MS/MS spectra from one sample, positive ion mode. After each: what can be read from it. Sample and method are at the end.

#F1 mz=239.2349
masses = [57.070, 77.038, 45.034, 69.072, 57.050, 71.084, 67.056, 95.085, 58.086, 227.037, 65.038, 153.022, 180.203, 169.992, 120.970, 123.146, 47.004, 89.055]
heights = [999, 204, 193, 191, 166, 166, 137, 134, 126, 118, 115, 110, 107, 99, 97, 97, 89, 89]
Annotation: C16H31O+; most likely C16H30O as [M+H]+. No structure assigned. Estimated probability 0.79. tR 1514 s.
Peaks: 45.034 = C2H5O+ | 57.070 = C4H9+ | 65.038 = C5H5+ | 71.084 = C5H11+ | 95.085 = C7H11+

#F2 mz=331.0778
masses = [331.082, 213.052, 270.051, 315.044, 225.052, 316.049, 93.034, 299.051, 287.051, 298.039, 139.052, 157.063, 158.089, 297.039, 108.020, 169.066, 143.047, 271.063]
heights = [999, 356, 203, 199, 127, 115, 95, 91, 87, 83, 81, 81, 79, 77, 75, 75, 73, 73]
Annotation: Tentative composition C17H15O7+. This scan alone may not settle the call. tR 472 s.

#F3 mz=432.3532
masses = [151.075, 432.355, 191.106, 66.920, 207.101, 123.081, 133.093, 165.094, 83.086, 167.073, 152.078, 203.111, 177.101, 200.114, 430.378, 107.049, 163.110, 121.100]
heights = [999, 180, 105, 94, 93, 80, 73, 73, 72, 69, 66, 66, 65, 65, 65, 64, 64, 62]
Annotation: Low-mass fragments fit 123.081 C8H11O+, 107.049 C7H7O+, 83.086 C6H11+. No formula scored well. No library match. tR 1578 s.

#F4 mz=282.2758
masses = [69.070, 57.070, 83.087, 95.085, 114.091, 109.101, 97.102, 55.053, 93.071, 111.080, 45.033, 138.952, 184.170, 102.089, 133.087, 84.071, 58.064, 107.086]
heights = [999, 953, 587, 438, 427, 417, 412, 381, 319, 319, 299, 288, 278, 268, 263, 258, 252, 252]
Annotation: Tentative composition C18H36NO+. This scan alone may not settle the call. Estimated probability 0.79. tR 1542 s.
Peaks: 45.033 = C2H5O+ | 55.053 = C4H7+ | 57.070 = C4H9+ | 58.064 = C3H8N+ | 69.070 = C5H9+ | 83.087 = C6H11+ | 93.071 = C7H9+ | 95.085 = C7H11+ | 97.102 = C7H13+ | 107.086 = C8H11+ | 109.101 = C8H13+ | 111.080 = C7H11O+ | 114.091 = C6H12NO+ | 184.170 = C11H22NO+ loss of C7H14

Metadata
Source: Nepenthes x ventrata
Mass spectrometer: Bruker Daltonics maXis series
Method: diluted 1:10 injection, positive mode
Material: leaf blade
Treatment: fed Drosophila melanogaster
Extract: polar (methanol buffer)
Time: 72 h
Dataset: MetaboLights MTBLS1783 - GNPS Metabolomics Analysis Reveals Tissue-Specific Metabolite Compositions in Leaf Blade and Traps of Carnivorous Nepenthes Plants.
Tags: GNPS Metabolomics MetaboLights
Accession: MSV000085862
